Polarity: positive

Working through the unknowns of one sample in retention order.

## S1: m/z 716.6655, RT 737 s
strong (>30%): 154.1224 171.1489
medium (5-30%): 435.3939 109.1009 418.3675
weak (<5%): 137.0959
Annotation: Fragments with one fitting formula: 171.1489 C9H19N2O+, 154.1224 C9H16NO+, 109.1009 C8H13+.

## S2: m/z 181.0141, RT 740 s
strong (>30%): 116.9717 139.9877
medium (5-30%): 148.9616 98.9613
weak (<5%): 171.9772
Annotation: Reads as inorganic or metal-containing ion.

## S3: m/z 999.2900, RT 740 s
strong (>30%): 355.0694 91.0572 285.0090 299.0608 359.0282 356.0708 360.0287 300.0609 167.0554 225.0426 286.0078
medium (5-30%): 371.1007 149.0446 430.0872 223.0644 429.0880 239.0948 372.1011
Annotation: Reads as siloxane background ion.

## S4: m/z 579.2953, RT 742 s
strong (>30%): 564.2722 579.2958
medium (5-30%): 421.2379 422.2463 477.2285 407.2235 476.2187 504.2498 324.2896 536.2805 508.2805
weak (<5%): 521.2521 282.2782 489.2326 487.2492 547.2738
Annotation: Unassigned.

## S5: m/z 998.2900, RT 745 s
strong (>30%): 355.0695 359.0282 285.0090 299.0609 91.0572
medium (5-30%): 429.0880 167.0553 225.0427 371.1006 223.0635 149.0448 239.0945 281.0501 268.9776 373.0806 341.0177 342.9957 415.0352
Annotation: Reads as siloxane background ion.

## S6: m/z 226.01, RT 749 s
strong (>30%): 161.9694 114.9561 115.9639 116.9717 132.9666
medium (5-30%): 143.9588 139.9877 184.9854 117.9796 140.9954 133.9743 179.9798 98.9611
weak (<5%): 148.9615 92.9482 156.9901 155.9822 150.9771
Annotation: Reads as inorganic or metal-containing ion.

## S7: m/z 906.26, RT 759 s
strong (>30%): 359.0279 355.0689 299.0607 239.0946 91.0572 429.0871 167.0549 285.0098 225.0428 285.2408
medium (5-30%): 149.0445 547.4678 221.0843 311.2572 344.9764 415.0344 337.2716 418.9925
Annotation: Reads as siloxane background ion.

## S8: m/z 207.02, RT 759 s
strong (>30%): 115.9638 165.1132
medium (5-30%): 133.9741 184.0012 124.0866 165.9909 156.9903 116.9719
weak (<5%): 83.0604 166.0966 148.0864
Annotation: Unknown.

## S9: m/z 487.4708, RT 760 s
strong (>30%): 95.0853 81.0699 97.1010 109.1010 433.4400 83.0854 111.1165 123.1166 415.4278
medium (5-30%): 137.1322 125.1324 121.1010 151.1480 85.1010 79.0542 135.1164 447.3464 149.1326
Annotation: Fragments with one fitting formula: 151.1480 C11H19+, 149.1326 C11H17+, 137.1322 C10H17+, 135.1164 C10H15+, 125.1324 C9H17+, 123.1166 C9H15+, 121.1010 C9H13+, 111.1165 C8H15+, 109.1010 C8H13+, 97.1010 C7H13+, 95.0853 C7H11+, 85.1010 C6H13+, 83.0854 C6H11+, 81.0699 C6H9+, 79.0542 C6H7+.

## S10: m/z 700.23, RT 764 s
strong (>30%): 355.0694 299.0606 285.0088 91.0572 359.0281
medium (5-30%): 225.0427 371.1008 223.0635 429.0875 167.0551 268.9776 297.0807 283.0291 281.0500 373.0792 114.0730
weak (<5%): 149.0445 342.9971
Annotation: Reads as siloxane background ion.

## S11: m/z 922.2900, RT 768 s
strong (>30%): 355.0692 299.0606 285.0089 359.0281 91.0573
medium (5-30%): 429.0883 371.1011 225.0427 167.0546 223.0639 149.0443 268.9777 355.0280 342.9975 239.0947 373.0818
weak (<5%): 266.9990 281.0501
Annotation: Reads as siloxane background ion.

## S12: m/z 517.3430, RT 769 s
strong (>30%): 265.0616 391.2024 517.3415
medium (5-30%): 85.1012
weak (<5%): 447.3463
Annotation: Fragments with one fitting formula: 85.1012 C6H13+.

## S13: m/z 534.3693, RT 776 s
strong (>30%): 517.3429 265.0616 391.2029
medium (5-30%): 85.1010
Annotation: Fragments with one fitting formula: 85.1010 C6H13+.

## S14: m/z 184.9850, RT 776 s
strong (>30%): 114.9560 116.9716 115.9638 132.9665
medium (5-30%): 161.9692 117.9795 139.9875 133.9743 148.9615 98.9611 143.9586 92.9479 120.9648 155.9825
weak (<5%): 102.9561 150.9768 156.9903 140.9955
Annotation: Reads as inorganic or metal-containing ion.

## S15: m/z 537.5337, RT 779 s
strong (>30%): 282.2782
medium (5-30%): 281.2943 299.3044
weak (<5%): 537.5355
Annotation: Unknown.

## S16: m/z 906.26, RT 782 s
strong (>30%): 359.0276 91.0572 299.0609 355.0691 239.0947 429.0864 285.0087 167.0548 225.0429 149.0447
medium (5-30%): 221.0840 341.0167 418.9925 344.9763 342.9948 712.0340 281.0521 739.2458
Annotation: Reads as siloxane background ion.

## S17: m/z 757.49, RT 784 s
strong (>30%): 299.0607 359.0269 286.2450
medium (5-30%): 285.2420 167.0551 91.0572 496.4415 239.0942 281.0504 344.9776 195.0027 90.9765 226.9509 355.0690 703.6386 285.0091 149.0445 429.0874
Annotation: Fragments with one fitting formula: 149.0445 C5H9O5+.

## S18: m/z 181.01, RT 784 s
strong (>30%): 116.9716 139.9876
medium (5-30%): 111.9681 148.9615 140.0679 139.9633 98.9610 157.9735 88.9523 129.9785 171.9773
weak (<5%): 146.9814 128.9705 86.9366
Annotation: Reads as inorganic or metal-containing ion.

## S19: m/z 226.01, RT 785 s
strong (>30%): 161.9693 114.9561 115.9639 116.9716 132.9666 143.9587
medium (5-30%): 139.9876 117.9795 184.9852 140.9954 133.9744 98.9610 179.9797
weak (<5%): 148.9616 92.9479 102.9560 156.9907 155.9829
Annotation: Reads as inorganic or metal-containing ion.

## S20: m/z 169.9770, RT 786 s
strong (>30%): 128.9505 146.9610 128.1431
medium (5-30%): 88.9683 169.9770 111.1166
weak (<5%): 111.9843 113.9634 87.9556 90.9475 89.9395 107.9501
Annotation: Reads as inorganic or metal-containing ion.

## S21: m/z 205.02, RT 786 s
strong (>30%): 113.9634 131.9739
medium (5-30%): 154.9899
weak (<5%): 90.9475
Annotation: Reads as inorganic or metal-containing ion.

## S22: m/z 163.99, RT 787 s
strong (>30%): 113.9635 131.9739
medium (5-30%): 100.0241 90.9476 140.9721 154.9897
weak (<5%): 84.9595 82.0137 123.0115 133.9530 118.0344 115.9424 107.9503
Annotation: Reads as inorganic or metal-containing ion.

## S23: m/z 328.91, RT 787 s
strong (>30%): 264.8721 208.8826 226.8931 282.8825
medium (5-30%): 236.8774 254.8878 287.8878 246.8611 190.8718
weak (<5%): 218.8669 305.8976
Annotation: Reads as inorganic or metal-containing ion.

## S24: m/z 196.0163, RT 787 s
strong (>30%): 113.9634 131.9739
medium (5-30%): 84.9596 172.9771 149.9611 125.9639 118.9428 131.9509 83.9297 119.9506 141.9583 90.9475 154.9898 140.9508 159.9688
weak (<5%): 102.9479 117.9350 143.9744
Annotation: Reads as inorganic or metal-containing ion.

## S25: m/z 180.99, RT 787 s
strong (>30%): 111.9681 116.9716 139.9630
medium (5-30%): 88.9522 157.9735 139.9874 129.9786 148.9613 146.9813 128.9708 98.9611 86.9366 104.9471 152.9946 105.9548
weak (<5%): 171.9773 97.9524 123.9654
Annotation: Reads as inorganic or metal-containing ion.
